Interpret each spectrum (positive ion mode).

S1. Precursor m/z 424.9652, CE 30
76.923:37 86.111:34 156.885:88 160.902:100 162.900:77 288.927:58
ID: Reads as inorganic or metal-containing ion. (p = 0.65). RT 20 s.

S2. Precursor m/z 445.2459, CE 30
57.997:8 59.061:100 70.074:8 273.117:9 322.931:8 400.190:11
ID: Losses from the precursor: C2H7N to 400.190. RT 35 s.

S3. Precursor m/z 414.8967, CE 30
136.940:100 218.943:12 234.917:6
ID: Reads as inorganic or metal-containing ion. A better scan would help confirm this. (p = 0.78). RT 19 s.

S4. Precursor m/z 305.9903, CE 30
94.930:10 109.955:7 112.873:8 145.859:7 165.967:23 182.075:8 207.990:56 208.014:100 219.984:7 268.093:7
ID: Ranked ion formulas (unconfirmed): C7H11NNaO7P2+ (64% of fragment height). The first would be C7H11NO7P2 as [M+Na]+. Assuming C7H11NNaO7P2+: fragment formulas: 208.014 C7H8NNaO3P+, 207.990 C3H9NNaO4P2+, 165.967 C4H2NNaO3P+. Losses from the precursor: H3PO4 to 208.014. RT 18 s.

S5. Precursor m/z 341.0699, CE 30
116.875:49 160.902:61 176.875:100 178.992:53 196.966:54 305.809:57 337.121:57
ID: Reads as inorganic or metal-containing ion. (p = 0.65) The spectrum may be mixed. RT 30 s.

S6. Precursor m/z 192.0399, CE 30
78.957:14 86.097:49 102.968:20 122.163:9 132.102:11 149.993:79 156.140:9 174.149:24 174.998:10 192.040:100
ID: Losses from the precursor: C3H6 to 149.993. RT 15 s.

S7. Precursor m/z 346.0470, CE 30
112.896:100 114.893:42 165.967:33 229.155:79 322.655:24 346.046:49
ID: Reads as inorganic or metal-containing ion. (p = 0.65). RT 14 s.

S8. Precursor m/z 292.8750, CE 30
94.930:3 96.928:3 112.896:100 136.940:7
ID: Probably not a sample metabolite as such: salt cluster ion, C2H6O6ClPNaK2+. (p = 0.95). RT 21 s.

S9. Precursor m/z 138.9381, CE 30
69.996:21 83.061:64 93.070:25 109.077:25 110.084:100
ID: No annotation. RT 30 s.

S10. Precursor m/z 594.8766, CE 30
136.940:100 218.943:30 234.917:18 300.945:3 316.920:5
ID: Reads as inorganic or metal-containing ion. (p = 0.80). RT 20 s.

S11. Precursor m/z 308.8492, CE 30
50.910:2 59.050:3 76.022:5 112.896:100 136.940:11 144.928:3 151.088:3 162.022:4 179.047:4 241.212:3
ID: Reads as inorganic or metal-containing ion. (p = 0.80). RT 23 s.

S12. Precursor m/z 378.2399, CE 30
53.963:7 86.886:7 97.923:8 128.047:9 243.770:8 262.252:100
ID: The ion is C18H37NO5P+. A better scan would help confirm this. RT 38 s.

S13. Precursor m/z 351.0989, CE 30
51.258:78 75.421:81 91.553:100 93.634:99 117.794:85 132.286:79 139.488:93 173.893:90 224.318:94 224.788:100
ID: The ion is C19H20KO4+. This ion alone may not settle the call. Much of the strong signal is not assigned to this ion. RT 40 s.

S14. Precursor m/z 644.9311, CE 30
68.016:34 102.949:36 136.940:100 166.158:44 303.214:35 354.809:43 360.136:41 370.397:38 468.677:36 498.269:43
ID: Reads as inorganic or metal-containing ion. A better scan would help confirm this. (p = 0.78). RT 24 s.

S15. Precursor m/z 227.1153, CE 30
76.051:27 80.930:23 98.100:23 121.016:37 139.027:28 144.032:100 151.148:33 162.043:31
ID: The ion is C9H20KN2O2+. This ion alone may not settle the call. RT 24 s.

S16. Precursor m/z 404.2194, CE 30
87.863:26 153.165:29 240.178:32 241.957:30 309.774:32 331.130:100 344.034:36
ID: Tentative composition C21H30N3O5+. This ion alone may not settle the call. RT 36 s.

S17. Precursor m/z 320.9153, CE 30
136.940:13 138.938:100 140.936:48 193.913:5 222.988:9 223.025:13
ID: Reads as inorganic or metal-containing ion. (p = 0.80). RT 20 s.

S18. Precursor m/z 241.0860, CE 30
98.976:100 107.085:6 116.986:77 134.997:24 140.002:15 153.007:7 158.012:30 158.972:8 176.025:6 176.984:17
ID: Probably not a sample metabolite as such: calcium adduct ion, CaC9H17N2O3+. (p = 0.76) The spectrum may be mixed. RT 5 s.

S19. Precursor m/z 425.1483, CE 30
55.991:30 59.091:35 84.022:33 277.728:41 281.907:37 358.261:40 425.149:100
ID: Tentative composition C21H26KN2O5+. This ion alone may not settle the call. Much of the strong signal is not assigned to this ion. RT 34 s.

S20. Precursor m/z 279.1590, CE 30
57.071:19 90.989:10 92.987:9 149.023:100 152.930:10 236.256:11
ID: Tentatively Diisobutyl phthalate, CC(C)COC(=O)c1ccccc1C(=O)OCC(C)C or a related isomer (C16H22O4, [M+H]+). (p = 0.53). RT 4 s.
Annotated peaks: 57.071 = C4H9+; 149.023 = C8H5O3+ loss of C8H18O
Chance of each structure for C16H22O4 [M+H]+: 0.30 Dibutyl phthalate, CCCCOC(=O)c1ccccc1C(=O)OCCCC; 0.17 Diisobutyl phthalate, CC(C)COC(=O)c1ccccc1C(=O)OCC(C)C; 0.04 MEHP, CCCCC(CC)COC(=O)c1ccccc1C(=O)O; 0.03 2-Methyl butyl propyl phthalate, CCCOC(=O)c1ccccc1C(=O)OCC(C)CC; 0.46 something else

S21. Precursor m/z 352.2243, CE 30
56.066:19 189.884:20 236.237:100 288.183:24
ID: Tentative composition C16H35NO5P+. Much of the strong signal is not assigned to this ion. RT 36 s.

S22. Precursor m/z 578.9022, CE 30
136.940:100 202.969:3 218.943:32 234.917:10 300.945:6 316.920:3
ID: Reads as inorganic or metal-containing ion. (p = 0.80). RT 20 s.

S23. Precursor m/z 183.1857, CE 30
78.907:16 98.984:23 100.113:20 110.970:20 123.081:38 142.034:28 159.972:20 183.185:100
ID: Tentative composition C11H23N2+. A better scan would help confirm this. Much of the strong signal is not assigned to this ion. The spectrum may be mixed. RT 5 s.

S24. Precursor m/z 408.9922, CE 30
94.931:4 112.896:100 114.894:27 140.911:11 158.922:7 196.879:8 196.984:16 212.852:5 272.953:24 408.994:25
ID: Reads as inorganic or metal-containing ion. (p = 0.65). RT 15 s.

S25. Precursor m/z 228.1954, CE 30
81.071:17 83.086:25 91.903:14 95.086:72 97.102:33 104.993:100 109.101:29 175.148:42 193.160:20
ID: The ion is C13H26NO2+. (p = 1.00). RT 21 s.
Annotated peaks: 81.071 = C6H9+ loss of C7H17NO2; 83.086 = C6H11+ loss of C7H15NO2; 95.086 = C7H11+ loss of C6H15NO2; 97.102 = C7H13+ loss of C6H13NO2; 109.101 = C8H13+ loss of C5H13NO2; 175.148 = C13H19+ loss of 2 H2O + NH3; 193.160 = C13H21O+ loss of H2O + NH3

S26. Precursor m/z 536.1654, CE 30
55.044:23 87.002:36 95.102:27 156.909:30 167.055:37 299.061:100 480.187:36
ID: Reads as siloxane background ion. A better scan would help confirm this. (p = 0.93). RT 3 s.

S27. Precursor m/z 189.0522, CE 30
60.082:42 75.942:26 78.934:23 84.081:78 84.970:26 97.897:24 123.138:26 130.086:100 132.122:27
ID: Unknown. The spectrum may be mixed. RT 36 s.

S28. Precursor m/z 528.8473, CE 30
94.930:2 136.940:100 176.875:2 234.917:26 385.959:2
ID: Reads as inorganic or metal-containing ion. (p = 0.80). RT 22 s.

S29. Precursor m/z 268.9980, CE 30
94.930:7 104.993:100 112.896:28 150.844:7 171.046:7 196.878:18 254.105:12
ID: Probably not a sample metabolite as such: salt cluster ion, C6H9O6Na4+. A better scan would help confirm this. (p = 0.95) The spectrum may be mixed. RT 24 s.

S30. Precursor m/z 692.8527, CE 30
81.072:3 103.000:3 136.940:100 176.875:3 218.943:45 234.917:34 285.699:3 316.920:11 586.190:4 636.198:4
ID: Reads as inorganic or metal-containing ion. (p = 0.80). RT 22 s.

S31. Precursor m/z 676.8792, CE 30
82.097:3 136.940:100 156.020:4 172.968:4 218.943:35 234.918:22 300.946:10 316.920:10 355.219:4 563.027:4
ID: Reads as inorganic or metal-containing ion. (p = 0.80). RT 23 s.

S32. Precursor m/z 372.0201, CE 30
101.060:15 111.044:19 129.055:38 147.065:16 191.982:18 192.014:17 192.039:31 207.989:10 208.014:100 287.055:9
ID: Probably not a sample metabolite as such: magnesium adduct ion, MgC12H13N2O8Cl+. (p = 0.51). RT 17 s.

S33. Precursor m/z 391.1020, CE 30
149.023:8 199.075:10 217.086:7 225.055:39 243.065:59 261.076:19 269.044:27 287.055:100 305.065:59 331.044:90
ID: Ranked ion formulas (unconfirmed): C13H20N4O8P+ (94% of fragment height). RT 12 s.

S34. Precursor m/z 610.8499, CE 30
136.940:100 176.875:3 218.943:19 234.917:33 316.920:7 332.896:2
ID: Reads as inorganic or metal-containing ion. (p = 0.80). RT 20 s.

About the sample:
Source: Homo sapiens
Acquired on: Thermo Q Exactive Orbitrap
Extract: methanol
Material: whole blood
Method: reversed-phase C18, positive mode
Clinical group: MSUD after liver transplant
Sample metadata: disease state: MSUD with transplant; chromatography: Reversed phase; Phenomenex Kinetex C18 (30 x 2.1mm,1.7um)
Study: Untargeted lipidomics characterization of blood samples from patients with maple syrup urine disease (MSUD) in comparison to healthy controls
